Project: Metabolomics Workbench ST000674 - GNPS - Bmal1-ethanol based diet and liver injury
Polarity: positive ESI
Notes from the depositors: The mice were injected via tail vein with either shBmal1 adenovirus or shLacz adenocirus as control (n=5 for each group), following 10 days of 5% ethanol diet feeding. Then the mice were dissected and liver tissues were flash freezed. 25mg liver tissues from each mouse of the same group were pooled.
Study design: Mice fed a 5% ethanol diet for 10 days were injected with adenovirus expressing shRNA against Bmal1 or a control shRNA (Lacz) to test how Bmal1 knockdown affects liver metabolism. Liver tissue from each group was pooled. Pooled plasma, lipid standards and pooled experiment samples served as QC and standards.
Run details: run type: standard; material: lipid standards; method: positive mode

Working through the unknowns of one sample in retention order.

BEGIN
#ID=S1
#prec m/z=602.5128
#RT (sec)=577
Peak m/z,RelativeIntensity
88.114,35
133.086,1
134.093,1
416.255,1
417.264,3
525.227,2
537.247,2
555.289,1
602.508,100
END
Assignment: By mass alone: 88.114 C5H14N+. Tentative formulas, best first: C38H68NO4+ 0.22. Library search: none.

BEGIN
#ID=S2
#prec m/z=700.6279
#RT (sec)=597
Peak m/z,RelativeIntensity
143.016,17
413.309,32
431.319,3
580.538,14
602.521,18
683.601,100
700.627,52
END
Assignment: Tentatively octadecyl 3-(3-octadecoxy-3-oxopropyl)sulfanylpropanoate, CCCCCCCCCCCCCCCCCCOC(=O)CCSCCC(=O)OCCCCCCCCCCCCCCCCCC or a related isomer (C42H82O4S, [M+NH4]+). (p = 0.52).
Peak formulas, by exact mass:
- 143.016 = C6H7O2S+
- 602.521 = C35H72NO4S+ (loss of C7H14)
- 683.601 = C42H83O4S+ (loss of NH3)
- 700.627 = precursor
Chance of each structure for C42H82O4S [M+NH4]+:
- octadecyl 3-(3-octadecoxy-3-oxopropyl)sulfanylpropanoate, CCCCCCCCCCCCCCCCCCOC(=O)CCSCCC(=O)OCCCCCCCCCCCCCCCCCC (52%)
- CC(C)CCCCCCCCCCCCCCCOC(=O)CCSCCC(=O)OCCCCCCCCCCCCCCCC(C)C (11%)
- none of these (37%)

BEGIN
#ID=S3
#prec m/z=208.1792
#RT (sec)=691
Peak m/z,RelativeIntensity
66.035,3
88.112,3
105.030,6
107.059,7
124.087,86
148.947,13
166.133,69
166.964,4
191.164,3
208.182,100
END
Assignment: Ion formula probably C12H22N3+. (p = 0.62).
Peak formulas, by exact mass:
- 107.059 = C6H7N2+ (loss of C6H15N)
- 124.087 = C6H10N3+ (loss of C6H12)
- 166.133 = C9H16N3+ (loss of C3H6)
- 208.182 = precursor
Chance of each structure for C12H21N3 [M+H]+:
- 4,6-dimethyl-N,N-dipropylpyrimidin-2-amine, CCCN(CCC)c1nc(C)cc(C)n1 (28%)
- none of these (72%)

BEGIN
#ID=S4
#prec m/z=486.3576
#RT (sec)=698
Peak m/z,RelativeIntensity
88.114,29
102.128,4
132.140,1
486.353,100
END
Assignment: Ion formula probably C28H49NNaO4+. This ion alone may not settle the call. (p = 0.63).
Peak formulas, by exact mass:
- 88.114 = C5H14N+
- 102.128 = C6H16N+
- 486.353 = precursor

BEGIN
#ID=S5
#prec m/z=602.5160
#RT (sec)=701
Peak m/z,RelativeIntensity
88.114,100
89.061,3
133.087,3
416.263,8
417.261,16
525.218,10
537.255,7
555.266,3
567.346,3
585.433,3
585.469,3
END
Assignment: By mass alone: 88.114 C5H14N+. Tentative formulas, best first: C38H68NO4+ 0.17. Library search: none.

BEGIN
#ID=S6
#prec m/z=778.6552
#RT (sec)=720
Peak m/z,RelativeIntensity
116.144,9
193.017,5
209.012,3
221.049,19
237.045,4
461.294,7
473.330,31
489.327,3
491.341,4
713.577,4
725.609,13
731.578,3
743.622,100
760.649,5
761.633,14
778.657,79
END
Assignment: Losses from the precursor: NH3 to 761.633, H2O + NH3 to 743.622. By mass alone: 116.144 C7H18N+. No formula scored well. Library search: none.

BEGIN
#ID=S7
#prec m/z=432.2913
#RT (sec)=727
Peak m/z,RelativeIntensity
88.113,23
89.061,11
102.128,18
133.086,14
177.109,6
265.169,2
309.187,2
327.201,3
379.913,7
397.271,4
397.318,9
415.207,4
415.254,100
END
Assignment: By mass alone: 102.128 C6H16N+, 89.061 C4H9O2+, 88.113 C5H14N+. No formula scored well. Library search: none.

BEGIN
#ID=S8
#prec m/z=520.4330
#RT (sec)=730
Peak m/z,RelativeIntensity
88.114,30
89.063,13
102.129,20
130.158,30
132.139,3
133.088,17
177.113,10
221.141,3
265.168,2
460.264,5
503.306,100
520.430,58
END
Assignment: By mass alone: 130.158 C8H20N+, 102.129 C6H16N+, 88.114 C5H14N+. No formula scored well. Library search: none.
